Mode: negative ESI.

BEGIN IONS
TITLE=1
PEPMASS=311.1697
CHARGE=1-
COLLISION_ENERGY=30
53.9473 2
61.9741 1
136.0843 2
159.9093 2
165.0699 2
165.1211 4
183.0120 37 C8H7O3S-
262.2343 2
311.1700 100 C17H27O3S- precursor
END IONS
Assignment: Ion C17H27O3S-, likely [M-H]- of C17H28O3S; structure open. A better scan would help confirm this. Confidence 0.93. Eluted at 11.5 min.
Candidates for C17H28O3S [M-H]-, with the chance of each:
4-undecan-3-ylbenzenesulfonic acid, CCCCCCCCC(CC)c1ccc(S(=O)(=O)O)cc1 0.12
4-undecan-6-ylbenzenesulfonic acid, CCCCCC(CCCCC)c1ccc(S(=O)(=O)O)cc1 0.10
C11-LAS, CCCCCCC(CCCC)c1ccc(S(=O)(=O)O)cc1 0.06
4-undecan-2-ylbenzenesulfonic acid, CCCCCCCCCC(C)c1ccc(S(=O)(=O)O)cc1 0.06
none of these 0.66

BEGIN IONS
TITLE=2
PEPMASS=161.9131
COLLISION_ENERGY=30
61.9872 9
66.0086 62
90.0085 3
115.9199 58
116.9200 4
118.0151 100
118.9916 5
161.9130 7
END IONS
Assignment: Likely inorganic or metal-containing ion. Confidence 0.80. The spectrum may be mixed. Eluted at 11.5 min.

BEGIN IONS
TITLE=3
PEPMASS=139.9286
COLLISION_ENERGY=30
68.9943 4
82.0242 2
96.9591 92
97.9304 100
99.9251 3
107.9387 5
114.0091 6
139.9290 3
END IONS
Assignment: Likely inorganic or metal-containing ion. Confidence 0.80. Eluted at 11.5 min.

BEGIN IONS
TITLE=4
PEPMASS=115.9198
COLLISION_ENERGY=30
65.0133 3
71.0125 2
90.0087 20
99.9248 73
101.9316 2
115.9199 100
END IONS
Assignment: Likely inorganic or metal-containing ion. Confidence 0.80. Eluted at 11.6 min.

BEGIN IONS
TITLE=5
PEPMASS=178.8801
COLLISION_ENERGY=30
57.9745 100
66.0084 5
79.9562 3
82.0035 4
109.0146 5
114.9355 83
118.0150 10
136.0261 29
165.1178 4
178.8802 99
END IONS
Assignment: Likely inorganic or metal-containing ion. Confidence 0.80. Eluted at 11.6 min.

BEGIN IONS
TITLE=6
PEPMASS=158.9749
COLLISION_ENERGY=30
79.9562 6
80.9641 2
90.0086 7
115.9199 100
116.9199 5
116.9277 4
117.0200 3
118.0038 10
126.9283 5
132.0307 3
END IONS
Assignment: Likely inorganic or metal-containing ion. Confidence 0.80. The spectrum may be mixed. Eluted at 11.6 min.

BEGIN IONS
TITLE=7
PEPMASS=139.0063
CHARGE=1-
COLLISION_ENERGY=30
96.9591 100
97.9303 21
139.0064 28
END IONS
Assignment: Ion C3H7O4S-, likely [M-H]- of C3H8O4S; structure open. Eluted at 11.6 min.

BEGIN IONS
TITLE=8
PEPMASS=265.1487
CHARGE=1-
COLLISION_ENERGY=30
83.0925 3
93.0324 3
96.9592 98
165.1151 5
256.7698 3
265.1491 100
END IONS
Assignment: Ion formula C12H25O4S-; adduct and structure open. A better scan would help confirm this. Eluted at 11.6 min.

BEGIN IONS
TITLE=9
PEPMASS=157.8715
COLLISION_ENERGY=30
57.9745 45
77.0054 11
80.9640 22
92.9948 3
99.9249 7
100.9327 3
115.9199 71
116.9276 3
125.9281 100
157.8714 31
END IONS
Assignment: Likely inorganic or metal-containing ion. Confidence 0.80. The spectrum may be mixed. Eluted at 11.6 min.

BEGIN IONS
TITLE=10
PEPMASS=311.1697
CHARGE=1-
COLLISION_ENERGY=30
61.9872 1
121.9998 1
165.1130 1
165.1670 1
183.0120 36 C8H7O3S-
196.0992 1
311.1699 100 C17H27O3S- precursor
END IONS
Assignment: Ion C17H27O3S-, likely [M-H]- of C17H28O3S; structure open. Class: Benzene and substituted derivatives. A better scan would help confirm this. Confidence 0.92. Eluted at 11.6 min.
Candidates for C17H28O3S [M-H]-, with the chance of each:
4-undecan-3-ylbenzenesulfonic acid, CCCCCCCCC(CC)c1ccc(S(=O)(=O)O)cc1 0.12
4-undecan-6-ylbenzenesulfonic acid, CCCCCC(CCCCC)c1ccc(S(=O)(=O)O)cc1 0.10
C11-LAS, CCCCCCC(CCCC)c1ccc(S(=O)(=O)O)cc1 0.06
4-undecan-2-ylbenzenesulfonic acid, CCCCCCCCCC(C)c1ccc(S(=O)(=O)O)cc1 0.06
none of these 0.66

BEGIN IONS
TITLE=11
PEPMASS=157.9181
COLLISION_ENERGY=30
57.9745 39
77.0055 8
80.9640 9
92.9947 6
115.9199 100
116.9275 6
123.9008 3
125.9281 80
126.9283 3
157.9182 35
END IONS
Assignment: Likely inorganic or metal-containing ion. Confidence 0.80. Eluted at 11.6 min.

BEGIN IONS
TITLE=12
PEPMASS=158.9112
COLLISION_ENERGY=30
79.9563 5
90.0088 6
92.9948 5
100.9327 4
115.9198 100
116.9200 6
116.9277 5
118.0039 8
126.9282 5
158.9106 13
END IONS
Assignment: Likely inorganic or metal-containing ion. Confidence 0.80. The spectrum may be mixed. Eluted at 11.7 min.

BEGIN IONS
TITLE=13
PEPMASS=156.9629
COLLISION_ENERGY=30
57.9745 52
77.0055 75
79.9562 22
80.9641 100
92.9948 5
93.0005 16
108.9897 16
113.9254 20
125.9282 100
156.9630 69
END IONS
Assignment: Likely inorganic or metal-containing ion. Confidence 0.80. Eluted at 11.7 min.

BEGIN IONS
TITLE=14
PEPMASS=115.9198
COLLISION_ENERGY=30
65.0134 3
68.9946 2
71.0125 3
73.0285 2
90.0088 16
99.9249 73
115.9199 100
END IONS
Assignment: Likely inorganic or metal-containing ion. Confidence 0.80. Eluted at 11.7 min.

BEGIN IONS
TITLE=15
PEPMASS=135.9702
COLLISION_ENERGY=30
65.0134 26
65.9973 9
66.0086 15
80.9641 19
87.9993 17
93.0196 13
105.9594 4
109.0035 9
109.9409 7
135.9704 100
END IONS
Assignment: Tentative composition C2H2NO4S-. The call may need more than this one scan. Eluted at 11.7 min.

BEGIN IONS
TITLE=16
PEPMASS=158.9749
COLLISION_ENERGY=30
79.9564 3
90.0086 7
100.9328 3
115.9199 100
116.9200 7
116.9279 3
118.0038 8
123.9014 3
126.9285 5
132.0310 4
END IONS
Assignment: Likely inorganic or metal-containing ion. Confidence 0.80. The spectrum may be mixed. Eluted at 11.7 min.

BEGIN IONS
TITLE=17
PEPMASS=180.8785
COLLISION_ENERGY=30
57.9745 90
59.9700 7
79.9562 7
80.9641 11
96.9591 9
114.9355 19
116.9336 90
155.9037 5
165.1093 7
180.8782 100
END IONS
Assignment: Likely inorganic or metal-containing ion. Confidence 0.80. Eluted at 11.7 min.

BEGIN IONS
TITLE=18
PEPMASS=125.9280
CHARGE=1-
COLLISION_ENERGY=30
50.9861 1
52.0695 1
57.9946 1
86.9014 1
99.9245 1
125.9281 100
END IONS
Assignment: Likely inorganic or metal-containing ion. Confidence 0.65. Eluted at 11.7 min.

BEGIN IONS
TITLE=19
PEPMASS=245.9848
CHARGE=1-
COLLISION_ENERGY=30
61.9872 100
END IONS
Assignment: Likely inorganic or metal-containing ion. Confidence 0.65. Eluted at 11.7 min.

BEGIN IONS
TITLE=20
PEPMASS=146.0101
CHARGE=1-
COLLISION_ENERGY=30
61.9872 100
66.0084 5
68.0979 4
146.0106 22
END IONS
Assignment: Ion formula C4H4NO5-; adduct and structure open. A better scan would help confirm this. Eluted at 11.7 min.

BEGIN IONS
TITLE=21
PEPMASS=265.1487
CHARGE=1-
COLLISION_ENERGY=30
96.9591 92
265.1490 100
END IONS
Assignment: Ion formula C12H25O4S-; adduct and structure open. A better scan would help confirm this. Eluted at 11.7 min.

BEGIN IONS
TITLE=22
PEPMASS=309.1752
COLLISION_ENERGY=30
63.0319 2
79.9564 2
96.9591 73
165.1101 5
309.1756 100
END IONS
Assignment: Tentative composition C14H29O5S-. A better scan would help confirm this. Eluted at 11.8 min.

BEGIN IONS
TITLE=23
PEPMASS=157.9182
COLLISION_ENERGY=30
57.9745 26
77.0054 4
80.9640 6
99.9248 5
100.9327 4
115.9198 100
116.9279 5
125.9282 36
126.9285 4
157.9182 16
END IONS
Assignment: Likely inorganic or metal-containing ion. Confidence 0.80. Eluted at 11.8 min.

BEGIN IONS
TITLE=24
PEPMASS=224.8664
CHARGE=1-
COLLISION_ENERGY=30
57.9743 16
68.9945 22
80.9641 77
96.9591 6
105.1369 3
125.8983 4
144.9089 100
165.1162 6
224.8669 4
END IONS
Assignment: Likely inorganic or metal-containing ion. Confidence 0.80. Eluted at 11.8 min.

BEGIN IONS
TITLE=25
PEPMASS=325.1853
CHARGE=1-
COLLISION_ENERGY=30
116.9173 4
143.0018 4
165.1161 8
183.0125 23 C8H7O3S-
197.0293 7 C9H9O3S-
325.1856 100 C18H29O3S- precursor
END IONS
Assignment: Tentatively Dodecylbenzenesulfonic acid, CCCCCCCCCCCCc1ccc(S(=O)(=O)O)cc1 or a related isomer (C18H30O3S, [M-H]-). Class: Benzene and substituted derivatives. A better scan would help confirm this. Confidence 0.57. Eluted at 11.8 min.
Candidates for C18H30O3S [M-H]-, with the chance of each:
Dodecylbenzenesulfonic acid, CCCCCCCCCCCCc1ccc(S(=O)(=O)O)cc1 0.57
2-dodecylbenzenesulfonic acid, CCCCCCCCCCCCc1ccccc1S(=O)(=O)O 0.07
4-dodecan-3-ylbenzenesulfonic acid, CCCCCCCCCC(CC)c1ccc(S(=O)(=O)O)cc1 0.06
none of these 0.30

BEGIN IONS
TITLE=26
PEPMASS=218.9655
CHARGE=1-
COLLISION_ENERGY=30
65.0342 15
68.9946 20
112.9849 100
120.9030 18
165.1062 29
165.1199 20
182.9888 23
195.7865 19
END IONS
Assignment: Tentative composition C3H2ClF6O2-. Another ion of the same compound would help confirm this. Eluted at 11.8 min.

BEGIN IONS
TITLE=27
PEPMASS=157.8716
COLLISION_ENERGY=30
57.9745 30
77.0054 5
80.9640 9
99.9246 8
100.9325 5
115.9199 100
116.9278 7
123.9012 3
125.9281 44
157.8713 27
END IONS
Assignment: Likely inorganic or metal-containing ion. Confidence 0.80. The spectrum may be mixed. Eluted at 11.8 min.

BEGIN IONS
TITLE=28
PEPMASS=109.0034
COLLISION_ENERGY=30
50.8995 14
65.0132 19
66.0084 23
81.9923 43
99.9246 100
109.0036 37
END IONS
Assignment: Losses from the precursor: HCN to 81.9923, CO2 to 65.0132. Eluted at 11.8 min.

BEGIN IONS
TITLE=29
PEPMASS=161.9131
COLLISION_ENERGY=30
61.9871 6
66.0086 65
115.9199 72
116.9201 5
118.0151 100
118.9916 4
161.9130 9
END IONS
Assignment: Likely inorganic or metal-containing ion. Confidence 0.80. The spectrum may be mixed. Eluted at 11.8 min.

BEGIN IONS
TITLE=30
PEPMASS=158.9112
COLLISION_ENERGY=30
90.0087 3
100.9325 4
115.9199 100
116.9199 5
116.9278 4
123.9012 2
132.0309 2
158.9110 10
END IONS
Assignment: Likely inorganic or metal-containing ion. Confidence 0.80. The spectrum may be mixed. Eluted at 11.8 min.

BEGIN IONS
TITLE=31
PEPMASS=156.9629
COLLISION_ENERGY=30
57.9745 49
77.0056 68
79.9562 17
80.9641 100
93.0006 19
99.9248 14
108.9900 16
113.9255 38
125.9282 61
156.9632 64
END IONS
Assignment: Likely inorganic or metal-containing ion. Confidence 0.80. Eluted at 11.8 min.

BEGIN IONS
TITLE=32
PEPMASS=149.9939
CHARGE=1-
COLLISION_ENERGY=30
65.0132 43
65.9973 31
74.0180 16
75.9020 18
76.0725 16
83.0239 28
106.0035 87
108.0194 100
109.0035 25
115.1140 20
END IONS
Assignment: Losses from the precursor: CO2 to 106.0035. Eluted at 11.8 min.

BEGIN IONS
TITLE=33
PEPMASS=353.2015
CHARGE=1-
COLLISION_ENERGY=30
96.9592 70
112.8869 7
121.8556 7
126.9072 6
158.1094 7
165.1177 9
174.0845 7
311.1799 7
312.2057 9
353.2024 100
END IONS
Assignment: Ion formula C16H33O6S-; adduct and structure open. Another ion of the same compound would help confirm this. Eluted at 11.8 min.

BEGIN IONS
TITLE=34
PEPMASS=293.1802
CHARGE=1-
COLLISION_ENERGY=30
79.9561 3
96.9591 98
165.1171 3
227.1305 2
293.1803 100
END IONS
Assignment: Ion formula C14H29O4S-; adduct and structure open. A better scan would help confirm this. Eluted at 11.8 min.

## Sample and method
Species: Homo sapiens
MS platform: Thermo Q Exactive Orbitrap
Strain: T24 bladder cancer cell line
Method: negative mode, reversed phase
Time: 24 h
Material: cultured cells
Sample: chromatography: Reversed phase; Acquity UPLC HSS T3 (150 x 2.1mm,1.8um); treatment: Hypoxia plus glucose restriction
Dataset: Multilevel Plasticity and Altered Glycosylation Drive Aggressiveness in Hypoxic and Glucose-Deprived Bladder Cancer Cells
